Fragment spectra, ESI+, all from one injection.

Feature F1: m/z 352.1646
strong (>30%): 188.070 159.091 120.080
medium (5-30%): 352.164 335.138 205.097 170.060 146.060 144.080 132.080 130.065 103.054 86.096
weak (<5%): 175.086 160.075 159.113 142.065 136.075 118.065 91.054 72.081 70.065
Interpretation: Likely H-phe-trp-oh, NC(Cc1ccccc1)C(=O)NC(Cc1c[nH]c2ccccc12)C(=O)O or a close isomer (C20H21N3O3, [M+H]+). Retention time: 140 s.
Peaks:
  m/z 70.065 C4H8N+
  m/z 86.096 C5H12N+
  m/z 103.054 C8H7+
  m/z 120.080 C8H10N+
  m/z 130.065 C9H8N+
  m/z 132.080 C9H10N+
  m/z 144.080 C10H10N+
  m/z 146.060 C9H8NO+
  m/z 159.091 C10H11N2+
  m/z 170.060 C11H8NO+
  m/z 188.070 C11H10NO2+
  m/z 205.097 C11H13N2O2+
  m/z 335.138 C20H19N2O3+ (loss of NH3)
  m/z 352.164 C20H22N3O3+ precursor
Possible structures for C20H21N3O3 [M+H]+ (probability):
  78% H-phe-trp-oh, NC(Cc1ccccc1)C(=O)NC(Cc1c[nH]c2ccccc12)C(=O)O
  22% none of these

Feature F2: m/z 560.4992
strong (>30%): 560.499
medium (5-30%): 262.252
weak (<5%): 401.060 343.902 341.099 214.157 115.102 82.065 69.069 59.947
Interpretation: Small ions: 82.065 C5H8N+, 69.069 C5H9+. No formula scored well. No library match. Retention time: 248 s.

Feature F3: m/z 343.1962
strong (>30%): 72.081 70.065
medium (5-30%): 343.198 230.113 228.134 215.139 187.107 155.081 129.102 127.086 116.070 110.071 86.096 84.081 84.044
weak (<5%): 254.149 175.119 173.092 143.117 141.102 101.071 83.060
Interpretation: Tentatively Leu-Asn-Pro, CC(C)CC(N)C(=O)NC(CC(N)=O)C(=O)N1CCCC1C(=O)O or a related isomer (C15H26N4O5, [M+H]+). Retention time: 42 s.
Peaks:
  m/z 70.065 C4H8N+
  m/z 72.081 C4H10N+
  m/z 84.044 C4H6NO+
  m/z 84.081 C5H10N+
  m/z 86.096 C5H12N+
  m/z 110.071 C5H8N3+
  m/z 116.070 C5H10NO2+
  m/z 127.086 C6H11N2O+
  m/z 129.102 C6H13N2O+
  m/z 155.081 C7H11N2O2+
  m/z 187.107 C8H15N2O3+
  m/z 215.139 C10H19N2O3+
  m/z 228.134 C10H18N3O3+
  m/z 230.113 C9H16N3O4+
  m/z 343.198 C15H27N4O5+ precursor
Possible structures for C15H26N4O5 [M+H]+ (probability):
  6% Leu-Asn-Pro, CC(C)CC(N)C(=O)NC(CC(N)=O)C(=O)N1CCCC1C(=O)O
  4% Gln-Val-Pro, CC(C)C(NC(=O)C(N)CCC(N)=O)C(=O)N1CCCC1C(=O)O
  4% Asn-Ile-Pro, CCC(C)C(NC(=O)C(N)CC(N)=O)C(=O)N1CCCC1C(=O)O
  86% none of these

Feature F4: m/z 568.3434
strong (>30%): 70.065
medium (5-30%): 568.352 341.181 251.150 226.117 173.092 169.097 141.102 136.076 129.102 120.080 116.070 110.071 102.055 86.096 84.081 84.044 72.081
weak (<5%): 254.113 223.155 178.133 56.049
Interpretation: Small ions: 173.092 C7H13N2O3+, 169.097 C8H13N2O2+, 141.102 C7H13N2O+, 136.076 C8H10NO+, 129.102 C6H13N2O+, 120.080 C8H10N+, 116.070 C5H10NO2+, 110.071 C5H8N3+, 102.055 C4H8NO2+, 86.096 C5H12N+, 84.081 C5H10N+, 84.044 C4H6NO+, 72.081 C4H10N+, 70.065 C4H8N+. Commonly read as 110.071 (histidine immonium), 84.081 (lysine or pipecolate immonium), 70.065 (proline immonium), though other structures fit. No formula scored well. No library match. Retention time: 108 s.

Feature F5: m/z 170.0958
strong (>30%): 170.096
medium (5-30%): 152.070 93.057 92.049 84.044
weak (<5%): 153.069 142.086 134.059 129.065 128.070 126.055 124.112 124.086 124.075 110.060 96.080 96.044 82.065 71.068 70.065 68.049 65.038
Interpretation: Composition C12H12N+; not identified further. This scan alone may not settle the call. Retention time: 184 s.
Peaks:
  m/z 65.038 C5H5+
  m/z 68.049 C4H6N+
  m/z 70.065 C4H8N+
  m/z 82.065 C5H8N+ (loss of C7H4)
  m/z 92.049 C6H6N+ (loss of C6H6)
  m/z 93.057 C6H7N+•
  m/z 153.069 C12H9+ (loss of NH3)
  m/z 170.096 C12H12N+ precursor

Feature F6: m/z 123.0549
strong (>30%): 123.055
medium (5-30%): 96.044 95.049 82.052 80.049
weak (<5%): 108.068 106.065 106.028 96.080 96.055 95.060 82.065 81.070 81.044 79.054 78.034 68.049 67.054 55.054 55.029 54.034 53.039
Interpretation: [M+H]+ of C6H6N2O, probably Nicotinamide, NC(=O)c1cccnc1. Retention time: 309 s.
Peaks:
  m/z 53.039 C4H5+ (loss of C2H2N2O)
  m/z 54.034 C3H4N+ (loss of C3H3NO)
  m/z 68.049 C4H6N+ (loss of C2HNO)
  m/z 78.034 C5H4N+ (loss of CH3NO)
  m/z 80.049 C5H6N+ (loss of HNCO)
  m/z 81.044 C4H5N2+ (loss of C2H2O)
  m/z 95.060 C5H7N2+ (loss of CO)
  m/z 96.044 C5H6NO+ (loss of HCN)
  m/z 106.028 C6H4NO+ (loss of NH3)
  m/z 123.055 C6H7N2O+ precursor
Possible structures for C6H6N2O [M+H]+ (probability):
  87% Nicotinamide, NC(=O)c1cccnc1
  13% none of these

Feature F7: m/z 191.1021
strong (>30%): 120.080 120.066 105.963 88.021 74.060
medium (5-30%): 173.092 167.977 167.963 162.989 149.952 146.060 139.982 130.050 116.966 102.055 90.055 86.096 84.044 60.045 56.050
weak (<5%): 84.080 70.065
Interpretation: Likely formula C7H14N2O4 ([M+H]+, ion C7H15N2O4+). Much of the strong signal is not assigned to this ion. Retention time: 65 s.

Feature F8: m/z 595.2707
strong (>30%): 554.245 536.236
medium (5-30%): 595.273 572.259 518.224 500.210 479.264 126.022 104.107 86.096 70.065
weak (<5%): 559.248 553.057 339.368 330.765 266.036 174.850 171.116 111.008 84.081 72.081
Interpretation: Small ions: 104.107 C5H14NO+, 86.096 C5H12N+, 70.065 C4H8N+. No formula scored well. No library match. Retention time: 353 s.

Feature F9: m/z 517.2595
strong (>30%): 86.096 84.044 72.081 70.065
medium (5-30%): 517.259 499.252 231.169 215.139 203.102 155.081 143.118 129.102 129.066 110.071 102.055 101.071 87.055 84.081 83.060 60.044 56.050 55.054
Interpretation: Best ion formula, uncertain: C21H37N6O9+. Retention time: 89 s.
Peaks:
  m/z 55.054 C4H7+
  m/z 56.050 C3H6N+
  m/z 60.044 C2H6NO+
  m/z 70.065 C4H8N+
  m/z 72.081 C4H10N+
  m/z 83.060 C4H7N2+
  m/z 84.044 C4H6NO+
  m/z 84.081 C5H10N+
  m/z 86.096 C5H12N+
  m/z 87.055 C3H7N2O+
  m/z 101.071 C4H9N2O+
  m/z 102.055 C4H8NO2+
  m/z 110.071 C5H8N3+
  m/z 129.066 C5H9N2O2+
  m/z 129.102 C6H13N2O+
  m/z 143.118 C7H15N2O+
  m/z 155.081 C7H11N2O2+
  m/z 203.102 C8H15N2O4+
  m/z 215.139 C10H19N2O3+
  m/z 231.169 C11H23N2O3+
  m/z 517.259 C21H37N6O9+ precursor

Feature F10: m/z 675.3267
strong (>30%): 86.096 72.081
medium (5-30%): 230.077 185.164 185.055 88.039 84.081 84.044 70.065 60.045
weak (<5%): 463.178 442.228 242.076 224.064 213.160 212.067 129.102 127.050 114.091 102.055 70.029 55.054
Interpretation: Small ions: 88.039 C3H6NO2+, 86.096 C5H12N+, 84.081 C5H10N+, 84.044 C4H6NO+, 72.081 C4H10N+, 70.065 C4H8N+, 60.045 C2H6NO+. Commonly read as 86.096 (leucine or isoleucine immonium), 70.065 (proline immonium), though other structures fit. Candidate ion formulas, none certain: C26H51N4O16+ 0.10. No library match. Retention time: 108 s.

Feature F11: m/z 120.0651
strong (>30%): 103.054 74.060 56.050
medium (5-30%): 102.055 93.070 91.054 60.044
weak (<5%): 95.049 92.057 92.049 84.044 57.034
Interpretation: Likely formula C4H9NO3 ([M+H]+, ion C4H10NO3+). Retention time: 154 s.
Peaks:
  m/z 56.050 C3H6N+ (loss of CH2O2 + H2O)
  m/z 60.044 C2H6NO+ (loss of C2H4O2)
  m/z 74.060 C3H8NO+ (loss of CH2O2)
  m/z 102.055 C4H8NO2+ (loss of H2O)
Possible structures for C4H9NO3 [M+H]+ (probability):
  47% threonine, CC(O)C(N)C(=O)O
  7% O=C(O)CNCCO
  46% none of these

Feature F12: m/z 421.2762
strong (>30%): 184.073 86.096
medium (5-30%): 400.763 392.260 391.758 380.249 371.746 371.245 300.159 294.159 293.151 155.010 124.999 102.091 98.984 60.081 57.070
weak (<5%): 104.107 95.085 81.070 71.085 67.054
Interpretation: Small ions: 102.091 C5H12NO+, 86.096 C5H12N+, 60.081 C3H10N+, 57.070 C4H9+. No formula scored well. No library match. Retention time: 340 s.

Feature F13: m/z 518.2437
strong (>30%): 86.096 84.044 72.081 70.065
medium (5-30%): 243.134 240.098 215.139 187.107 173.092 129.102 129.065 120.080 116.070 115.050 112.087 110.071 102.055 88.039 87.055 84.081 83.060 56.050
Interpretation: Likely formula C21H35N5O10 ([M+H]+, ion C21H36N5O10+). Retention time: 101 s.
Peaks:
  m/z 56.050 C3H6N+
  m/z 70.065 C4H8N+
  m/z 72.081 C4H10N+
  m/z 83.060 C4H7N2+
  m/z 84.044 C4H6NO+
  m/z 84.081 C5H10N+
  m/z 86.096 C5H12N+
  m/z 87.055 C3H7N2O+
  m/z 88.039 C3H6NO2+
  m/z 102.055 C4H8NO2+
  m/z 110.071 C5H8N3+
  m/z 112.087 C5H10N3+
  m/z 115.050 C4H7N2O2+
  m/z 116.070 C5H10NO2+
  m/z 120.080 C8H10N+
  m/z 129.065 C5H9N2O2+
  m/z 129.102 C6H13N2O+
  m/z 173.092 C7H13N2O3+
  m/z 187.107 C8H15N2O3+
  m/z 215.139 C10H19N2O3+
  m/z 240.098 C10H14N3O4+
  m/z 243.134 C11H19N2O4+

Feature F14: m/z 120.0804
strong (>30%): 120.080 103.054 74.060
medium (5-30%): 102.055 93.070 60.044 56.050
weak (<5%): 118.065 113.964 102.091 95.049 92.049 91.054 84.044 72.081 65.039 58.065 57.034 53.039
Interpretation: Composition C8H10N+; not identified further. Retention time: 372 s.
Peaks:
  m/z 56.050 C3H6N+ (loss of C5H4)
  m/z 91.054 C7H7+ (loss of CH3N)
  m/z 92.049 C6H6N+ (loss of C2H4)
  m/z 93.070 C7H9+ (loss of HCN)
  m/z 103.054 C8H7+ (loss of NH3)
  m/z 120.080 C8H10N+ precursor

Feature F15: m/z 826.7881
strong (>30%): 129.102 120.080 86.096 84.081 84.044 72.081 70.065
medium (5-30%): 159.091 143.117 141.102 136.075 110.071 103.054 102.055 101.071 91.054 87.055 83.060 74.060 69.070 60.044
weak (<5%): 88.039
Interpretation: Small ions: 159.091 C10H11N2+, 143.117 C7H15N2O+, 141.102 C7H13N2O+, 136.075 C8H10NO+, 129.102 C6H13N2O+, 120.080 C8H10N+, 110.071 C5H8N3+, 103.054 C8H7+, 102.055 C4H8NO2+, 101.071 C4H9N2O+, 91.054 C7H7+, 87.055 C3H7N2O+, 86.096 C5H12N+, 84.081 C5H10N+, 84.044 C4H6NO+, 83.060 C4H7N2+, 74.060 C3H8NO+, 72.081 C4H10N+, 70.065 C4H8N+, 69.070 C5H9+, 60.044 C2H6NO+. Commonly read as 136.075 (tyrosine immonium), 120.080 (phenylalanine immonium), 110.071 (histidine immonium), though other structures fit. No formula scored well. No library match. Retention time: 148 s.

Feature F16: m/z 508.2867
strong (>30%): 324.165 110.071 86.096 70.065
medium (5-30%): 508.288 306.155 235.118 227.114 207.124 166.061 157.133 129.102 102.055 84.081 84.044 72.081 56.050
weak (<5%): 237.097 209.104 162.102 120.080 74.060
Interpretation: Likely formula C23H37N7O6 ([M+H]+, ion C23H38N7O6+). Retention time: 125 s.
Peaks:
  m/z 56.050 C3H6N+
  m/z 70.065 C4H8N+
  m/z 72.081 C4H10N+
  m/z 74.060 C3H8NO+
  m/z 84.044 C4H6NO+
  m/z 84.081 C5H10N+
  m/z 86.096 C5H12N+
  m/z 102.055 C4H8NO2+
  m/z 110.071 C5H8N3+
  m/z 120.080 C8H10N+
  m/z 129.102 C6H13N2O+
  m/z 157.133 C8H17N2O+
  m/z 162.102 C9H12N3+
  m/z 166.061 C7H8N3O2+
  m/z 207.124 C10H15N4O+
  m/z 227.114 C9H15N4O3+
  m/z 235.118 C11H15N4O2+
  m/z 237.097 C10H13N4O3+
  m/z 306.155 C14H20N5O3+
  m/z 324.165 C14H22N5O4+
  m/z 508.288 C23H38N7O6+ precursor
Possible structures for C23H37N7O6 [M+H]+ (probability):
  30% CC(C)CC(NC(=O)C(C)N)C(=O)N1CCCC1C(=O)NC(Cc1c[nH]cn1)C(=O)NC(C)C(=O)O
  7% CCC(C)C(NC(=O)C(C)N)C(=O)N1CCCC1C(=O)NC(Cc1cnc[nH]1)C(=O)NC(C)C(=O)O (in silico)
  63% none of these

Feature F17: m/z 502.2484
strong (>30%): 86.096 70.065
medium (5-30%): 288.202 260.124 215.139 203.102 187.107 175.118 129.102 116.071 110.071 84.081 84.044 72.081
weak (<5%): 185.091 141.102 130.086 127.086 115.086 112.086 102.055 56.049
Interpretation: Likely formula C21H35N5O9 ([M+H]+, ion C21H36N5O9+). Retention time: 90 s.
Peaks:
  m/z 56.049 C3H6N+
  m/z 70.065 C4H8N+
  m/z 72.081 C4H10N+
  m/z 84.044 C4H6NO+
  m/z 84.081 C5H10N+
  m/z 86.096 C5H12N+
  m/z 102.055 C4H8NO2+
  m/z 110.071 C5H8N3+
  m/z 116.071 C5H10NO2+
  m/z 129.102 C6H13N2O+
  m/z 130.086 C6H12NO2+
  m/z 175.118 C6H15N4O2+
  m/z 187.107 C8H15N2O3+
  m/z 203.102 C8H15N2O4+
  m/z 215.139 C10H19N2O3+
  m/z 288.202 C12H26N5O3+

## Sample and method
Organism or sample type: Mus musculus
MS platform: Q Exactive
Study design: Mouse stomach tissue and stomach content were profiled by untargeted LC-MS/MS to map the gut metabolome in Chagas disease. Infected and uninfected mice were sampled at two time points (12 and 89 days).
Health: Chagas disease (infected)
Material: stomach tissue
Stomach position: left
Method: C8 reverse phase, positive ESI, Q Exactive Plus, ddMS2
Time: 12 days
Data set: Mice GIMap Stomach Positive
